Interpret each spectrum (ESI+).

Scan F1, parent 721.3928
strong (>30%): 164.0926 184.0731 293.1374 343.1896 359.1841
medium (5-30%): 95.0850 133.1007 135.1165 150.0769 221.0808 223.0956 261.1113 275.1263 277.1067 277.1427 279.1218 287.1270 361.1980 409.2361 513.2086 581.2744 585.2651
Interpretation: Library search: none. Formula: undetermined. Low-mass fragments fit 164.0926 C7H10N5+, 150.0769 C6H8N5+, 135.1165 C10H15+, 133.1007 C10H13+, 95.0850 C7H11+. Observed at 614 s.

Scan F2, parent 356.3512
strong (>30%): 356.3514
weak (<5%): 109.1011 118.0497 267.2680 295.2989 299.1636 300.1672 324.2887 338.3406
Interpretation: Ion formula probably C22H46NO2+. (p = 0.78). Observed at 614 s.
Structure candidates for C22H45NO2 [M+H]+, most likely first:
  Arachidoyl Ethanolamide, CCCCCCCCCCCCCCCCCCCC(=O)NCCO 0.07
  6-(hexadecylamino)hexanoic acid, CCCCCCCCCCCCCCCCNCCCCCC(=O)O 0.03
  something else 0.90

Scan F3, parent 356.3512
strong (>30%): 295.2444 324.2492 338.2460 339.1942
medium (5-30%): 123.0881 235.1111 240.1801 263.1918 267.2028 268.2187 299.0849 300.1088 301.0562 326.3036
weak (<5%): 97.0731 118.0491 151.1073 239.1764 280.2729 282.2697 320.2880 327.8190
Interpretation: Ion formula probably C22H46NO2+. Much of the strong signal is not assigned to this ion. Observed at 614 s.

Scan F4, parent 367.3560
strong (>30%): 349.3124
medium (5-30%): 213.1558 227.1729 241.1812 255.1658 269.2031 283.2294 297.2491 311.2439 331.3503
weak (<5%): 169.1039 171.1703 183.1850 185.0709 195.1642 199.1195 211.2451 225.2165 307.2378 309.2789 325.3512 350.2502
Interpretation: Ion formula probably C24H47O2+. Much of the strong signal is not assigned to this ion. Observed at 616 s.

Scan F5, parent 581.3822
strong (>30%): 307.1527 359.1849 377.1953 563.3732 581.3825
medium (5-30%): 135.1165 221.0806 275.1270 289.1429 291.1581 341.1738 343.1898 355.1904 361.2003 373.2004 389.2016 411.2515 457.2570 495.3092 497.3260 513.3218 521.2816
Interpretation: Fragment formulas: 563.3732 C36H51O5+, 377.1953 C21H29O6+, 359.1849 C21H27O5+, 307.1527 C17H23O5+. Ion formula probably C36H53O6+. (p = 0.88). Observed at 616 s.

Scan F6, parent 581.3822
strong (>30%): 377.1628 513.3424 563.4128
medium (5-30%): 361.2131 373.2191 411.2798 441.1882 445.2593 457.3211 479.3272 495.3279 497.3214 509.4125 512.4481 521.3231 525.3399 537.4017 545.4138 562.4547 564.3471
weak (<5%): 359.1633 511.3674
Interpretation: Ion formula probably C36H53O6+. A better scan would help confirm this. Much of the strong signal is not assigned to this ion. Observed at 616 s.

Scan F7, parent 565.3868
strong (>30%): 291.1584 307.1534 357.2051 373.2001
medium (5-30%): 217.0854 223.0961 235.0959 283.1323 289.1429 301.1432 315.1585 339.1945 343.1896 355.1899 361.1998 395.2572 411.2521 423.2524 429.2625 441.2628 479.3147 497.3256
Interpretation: Peaks explained: 373.2001 C22H29O5+, 307.1534 C17H23O5+. Ion formula probably C36H53O5+. (p = 0.88). Observed at 617 s.

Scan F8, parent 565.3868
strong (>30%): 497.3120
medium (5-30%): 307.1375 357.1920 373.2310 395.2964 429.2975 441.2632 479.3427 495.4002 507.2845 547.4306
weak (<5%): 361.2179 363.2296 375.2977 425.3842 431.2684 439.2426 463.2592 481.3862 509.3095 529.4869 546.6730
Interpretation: Ion formula probably C36H53O5+. A better scan would help confirm this. Much of the strong signal is not assigned to this ion. Observed at 618 s.

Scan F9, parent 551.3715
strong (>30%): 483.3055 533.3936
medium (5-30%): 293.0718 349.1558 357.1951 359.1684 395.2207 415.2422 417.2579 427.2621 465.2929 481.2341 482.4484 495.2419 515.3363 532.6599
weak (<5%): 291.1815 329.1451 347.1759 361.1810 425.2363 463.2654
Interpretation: Ion formula probably C35H51O5+. A better scan would help confirm this. Much of the strong signal is not assigned to this ion. Observed at 618 s.

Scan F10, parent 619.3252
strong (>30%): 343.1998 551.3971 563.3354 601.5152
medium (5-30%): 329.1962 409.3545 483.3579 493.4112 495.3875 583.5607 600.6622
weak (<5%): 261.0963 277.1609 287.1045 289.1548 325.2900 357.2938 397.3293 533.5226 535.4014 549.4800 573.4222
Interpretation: Peaks explained: 563.3354 C36H43N4O2+, 343.1998 C20H27N2O3+. Ion formula probably C38H43N4O4+. (p = 0.61). Observed at 620 s.

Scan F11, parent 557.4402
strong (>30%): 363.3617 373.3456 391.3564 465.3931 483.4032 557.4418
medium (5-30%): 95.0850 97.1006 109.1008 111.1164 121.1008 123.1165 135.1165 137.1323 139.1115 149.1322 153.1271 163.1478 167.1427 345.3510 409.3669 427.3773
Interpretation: Peaks explained: 483.4032 C29H55O5+, 465.3931 C29H53O4+, 391.3564 C26H47O2+. Ion formula probably C32H61O7+. (p = 0.56). Observed at 620 s.

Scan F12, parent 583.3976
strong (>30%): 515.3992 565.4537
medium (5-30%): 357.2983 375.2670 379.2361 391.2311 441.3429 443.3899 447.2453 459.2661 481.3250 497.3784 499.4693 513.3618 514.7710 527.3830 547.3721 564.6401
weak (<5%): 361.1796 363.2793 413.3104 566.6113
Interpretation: The ion is C36H55O6+. A better scan would help confirm this. Much of the strong signal is not assigned to this ion. Observed at 622 s.

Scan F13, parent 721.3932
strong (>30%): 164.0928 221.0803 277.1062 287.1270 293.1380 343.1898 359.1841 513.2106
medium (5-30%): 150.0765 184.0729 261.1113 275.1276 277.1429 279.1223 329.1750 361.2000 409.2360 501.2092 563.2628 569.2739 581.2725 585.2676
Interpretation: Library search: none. Formula: undetermined. Low-mass fragments fit 164.0928 C7H10N5+. Observed at 623 s.

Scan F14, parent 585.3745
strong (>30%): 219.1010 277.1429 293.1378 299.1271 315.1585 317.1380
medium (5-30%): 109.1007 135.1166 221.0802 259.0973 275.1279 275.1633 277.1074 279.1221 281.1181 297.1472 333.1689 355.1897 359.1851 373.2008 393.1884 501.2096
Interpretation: Assigned ions: 317.1380 C18H21O5+, 315.1585 C19H23O4+, 293.1378 C16H21O5+, 277.1429 C16H21O4+. Ion formula probably C35H53O7+. (p = 0.78). Observed at 626 s.

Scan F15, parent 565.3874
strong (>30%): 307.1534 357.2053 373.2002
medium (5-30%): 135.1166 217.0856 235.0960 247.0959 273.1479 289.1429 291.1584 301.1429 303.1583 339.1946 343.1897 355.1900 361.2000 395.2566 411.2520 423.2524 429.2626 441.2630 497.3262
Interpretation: Assigned ions: 373.2002 C22H29O5+, 357.2053 C22H29O4+, 307.1534 C17H23O5+, 247.0959 C14H15O4+. Likely formula C36H52O5 ([M+H]+, ion C36H53O5+). (p = 0.72). Observed at 627 s.

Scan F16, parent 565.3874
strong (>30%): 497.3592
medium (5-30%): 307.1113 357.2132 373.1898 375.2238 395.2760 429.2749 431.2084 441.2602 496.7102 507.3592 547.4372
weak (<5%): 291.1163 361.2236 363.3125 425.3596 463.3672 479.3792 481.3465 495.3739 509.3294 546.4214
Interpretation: The ion is C36H53O5+. Class: Prenol lipids. A better scan would help confirm this. (p = 0.90). Observed at 627 s.

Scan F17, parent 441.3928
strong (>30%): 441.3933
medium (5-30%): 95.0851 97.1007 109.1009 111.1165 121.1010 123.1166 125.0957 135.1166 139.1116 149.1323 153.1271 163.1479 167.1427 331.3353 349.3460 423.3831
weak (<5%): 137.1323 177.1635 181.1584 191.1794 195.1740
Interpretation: Main product ions: 349.3460 C24H45O+, 97.1007 C7H13+. Tentatively the lipid MG 24:1 (C27H52O4, [M+H]+). (p = 0.67). Observed at 627 s.

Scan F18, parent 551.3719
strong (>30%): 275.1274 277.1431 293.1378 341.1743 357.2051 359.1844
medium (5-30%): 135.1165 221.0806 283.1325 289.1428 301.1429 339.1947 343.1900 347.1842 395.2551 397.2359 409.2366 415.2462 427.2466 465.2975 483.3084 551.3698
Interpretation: Main product ions: 359.1844 C21H27O5+, 357.2051 C22H29O4+, 341.1743 C21H25O4+, 293.1378 C16H21O5+, 277.1431 C16H21O4+, 275.1274 C16H19O4+. Ion formula probably C35H51O5+. (p = 0.76). Observed at 628 s.

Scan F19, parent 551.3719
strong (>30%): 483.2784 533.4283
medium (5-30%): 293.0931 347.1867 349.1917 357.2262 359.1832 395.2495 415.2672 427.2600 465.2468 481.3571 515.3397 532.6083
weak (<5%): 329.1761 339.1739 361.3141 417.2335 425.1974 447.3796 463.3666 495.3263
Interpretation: Ion formula probably C35H51O5+. A better scan would help confirm this. Much of the strong signal is not assigned to this ion. Observed at 628 s.

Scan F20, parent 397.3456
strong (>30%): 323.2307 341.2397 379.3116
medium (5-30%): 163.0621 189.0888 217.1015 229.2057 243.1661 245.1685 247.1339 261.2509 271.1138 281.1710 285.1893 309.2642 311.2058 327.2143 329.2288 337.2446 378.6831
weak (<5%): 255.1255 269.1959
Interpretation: The ion is C28H45O+. A better scan would help confirm this. Much of the strong signal is not assigned to this ion. Observed at 632 s.

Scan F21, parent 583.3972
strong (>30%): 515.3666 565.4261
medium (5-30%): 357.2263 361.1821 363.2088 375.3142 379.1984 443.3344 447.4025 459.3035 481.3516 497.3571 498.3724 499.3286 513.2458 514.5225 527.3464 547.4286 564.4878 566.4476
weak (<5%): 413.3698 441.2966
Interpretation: The ion is C36H55O6+. A better scan would help confirm this. Much of the strong signal is not assigned to this ion. Observed at 632 s.

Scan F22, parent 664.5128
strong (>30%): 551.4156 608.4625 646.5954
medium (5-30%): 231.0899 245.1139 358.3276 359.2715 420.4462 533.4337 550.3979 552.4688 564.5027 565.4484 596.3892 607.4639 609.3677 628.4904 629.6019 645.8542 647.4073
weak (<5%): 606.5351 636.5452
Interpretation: Ion formula probably C39H70NO7+. A better scan would help confirm this. (p = 0.76). Observed at 635 s.

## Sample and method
Source given for the study: soil microbial community
MS platform: LTQ Orbitrap Velos Pro
Preparation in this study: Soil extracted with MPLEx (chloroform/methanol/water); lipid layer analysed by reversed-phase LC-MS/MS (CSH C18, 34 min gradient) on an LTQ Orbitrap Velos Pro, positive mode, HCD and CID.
Material: arid grassland soil
Method: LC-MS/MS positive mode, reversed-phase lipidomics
Time: 20 min after wet-up
Treatment: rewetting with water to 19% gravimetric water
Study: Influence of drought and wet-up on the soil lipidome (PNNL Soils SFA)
